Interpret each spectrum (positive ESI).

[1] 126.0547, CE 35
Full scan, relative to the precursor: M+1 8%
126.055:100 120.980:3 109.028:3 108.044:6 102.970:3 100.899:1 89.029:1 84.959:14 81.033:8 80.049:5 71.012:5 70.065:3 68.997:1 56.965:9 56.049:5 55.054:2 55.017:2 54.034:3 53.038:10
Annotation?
Composition C6H8NO2+; not identified further. Possibly formed in the source. Observed at 586 s.
Fragment ions: 53.038 C4H5+ (loss of C2H3NO2); 54.034 C3H4N+ (loss of C3H4O2); 55.017 C3H3O+ (loss of C3H5NO); 55.054 C4H7+ (loss of C2HNO2); 56.049 C3H6N+ (loss of C3H2O2); 68.997 C3HO2+ (loss of C3H7N); 70.065 C4H8N+ (loss of C2O2); 71.012 C3H3O2+ (loss of C3H5N); 80.049 C5H6N+ (loss of CH2O2); 81.033 C5H5O+ (loss of CH3NO); 108.044 C6H6NO+ (loss of H2O); 109.028 C6H5O2+ (loss of NH3); 126.055 C6H8NO2+ (precursor)

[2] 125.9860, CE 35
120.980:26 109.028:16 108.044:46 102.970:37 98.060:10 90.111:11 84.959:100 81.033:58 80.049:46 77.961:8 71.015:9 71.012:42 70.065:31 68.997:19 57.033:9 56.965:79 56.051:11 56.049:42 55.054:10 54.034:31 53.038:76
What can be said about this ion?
No annotation. The spectrum may be mixed. Observed at 586 s.

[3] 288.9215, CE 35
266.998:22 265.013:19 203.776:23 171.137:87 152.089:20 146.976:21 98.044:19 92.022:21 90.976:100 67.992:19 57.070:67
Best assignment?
Unknown. Observed at 587 s.

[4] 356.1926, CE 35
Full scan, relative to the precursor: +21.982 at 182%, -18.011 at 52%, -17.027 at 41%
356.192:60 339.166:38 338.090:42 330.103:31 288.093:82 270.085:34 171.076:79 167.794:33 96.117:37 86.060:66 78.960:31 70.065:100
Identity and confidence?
Ion formula probably C15H26N5O5+. A better scan would help confirm this. Observed at 587 s.

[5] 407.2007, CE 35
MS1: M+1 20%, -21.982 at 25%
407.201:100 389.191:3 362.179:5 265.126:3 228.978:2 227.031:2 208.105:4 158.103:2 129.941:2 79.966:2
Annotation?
Ion formula probably C16H28N6NaO5+. Observed at 588 s.
Fragment ions: 158.103 C5H12N5O+; 208.105 C8H15N3NaO2+ (loss of C8H13N3O3); 265.126 C10H18N4NaO3+ (loss of C6H10N2O2); 362.179 C15H25N5NaO4+ (loss of CH3NO); 407.201 C16H28N6NaO5+ (precursor)
Possible structures for C16H28N6O5 [M+Na]+ (probability): threonylhistidyllysine, CC(O)C(N)C(=O)NC(Cc1cnc[nH]1)C(=O)NC(CCCCN)C(=O)O (0.20); none of these (0.80)

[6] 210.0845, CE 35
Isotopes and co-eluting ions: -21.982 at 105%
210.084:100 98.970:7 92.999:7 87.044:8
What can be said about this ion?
Composition C7H13N3NaO3+; not identified further. Another ion of the same compound would help confirm this. Observed at 588 s.

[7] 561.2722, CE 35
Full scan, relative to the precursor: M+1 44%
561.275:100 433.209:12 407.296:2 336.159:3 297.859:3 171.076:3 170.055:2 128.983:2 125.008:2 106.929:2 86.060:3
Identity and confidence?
No confident match or formula. Observed at 588 s.

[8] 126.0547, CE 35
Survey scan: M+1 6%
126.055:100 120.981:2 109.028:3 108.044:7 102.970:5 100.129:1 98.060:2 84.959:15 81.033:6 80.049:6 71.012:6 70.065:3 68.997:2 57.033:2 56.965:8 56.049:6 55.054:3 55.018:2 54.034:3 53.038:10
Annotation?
C6H8NO2+; most likely C6H7NO2 as [M+H]+. No structure assigned. Observed at 589 s.
Fragment ions: 53.038 C4H5+ (loss of C2H3NO2); 54.034 C3H4N+ (loss of C3H4O2); 55.018 C3H3O+ (loss of C3H5NO); 55.054 C4H7+ (loss of C2HNO2); 56.049 C3H6N+ (loss of C3H2O2); 57.033 C3H5O+ (loss of C3H3NO); 68.997 C3HO2+ (loss of C3H7N); 70.065 C4H8N+ (loss of C2O2); 71.012 C3H3O2+ (loss of C3H5N); 80.049 C5H6N+ (loss of CH2O2); 81.033 C5H5O+ (loss of CH3NO); 98.060 C5H8NO+ (loss of CO); 108.044 C6H6NO+ (loss of H2O); 109.028 C6H5O2+ (loss of NH3); 126.055 C6H8NO2+ (precursor)
Possible structures for C6H7NO2 [M+H]+ (probability): 7-methyl-4H-1,4-oxazepin-5-one, CC1=CC(=O)NC=CO1 (0.09); 2-methyl-4H-1,4-oxazepin-5-one, CC1=CNC(=O)C=CO1 (0.06); Cc1occc(=O)c1N (in silico) (0.04); 2-methyl-1,4-oxazepin-6-ol, CC1=CN=CC(O)=CO1 (0.03); Cc1c(N)occc1=O (in silico) (0.03); none of these (0.75)

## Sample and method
Source: Homo sapiens
Mass spectrometer: Obitrap ID-X Tribrid
Method: HILIC, positive ESI, metabolomics
Clinical group: deceased body donor
Time: 790 days post-mortem
Material: tibial bone
Decomposition stage: Skeletonised
Dataset: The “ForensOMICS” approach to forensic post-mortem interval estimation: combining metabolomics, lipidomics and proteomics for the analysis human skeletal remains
